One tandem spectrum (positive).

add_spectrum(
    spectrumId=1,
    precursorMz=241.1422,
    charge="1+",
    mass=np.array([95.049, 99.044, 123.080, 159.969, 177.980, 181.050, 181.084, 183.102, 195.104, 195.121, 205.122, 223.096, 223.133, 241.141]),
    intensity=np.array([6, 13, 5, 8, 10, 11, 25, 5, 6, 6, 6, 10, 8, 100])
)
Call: Precursor loses H2O to 223.133, 2 H2O to 205.122. Low-mass fragments fit 123.080 C8H11O+, 99.044 C5H7O2+, 95.049 C6H7O+. Retention time: 1.6 min.

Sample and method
Source given for the study: built environment
Instrument: Q Exactive
This injection: setting: office building; surface location: water_fountain; extract: 50% ethanol; method: C18 positive ESI Q Exactive Plus; material: metal surface swab
Project: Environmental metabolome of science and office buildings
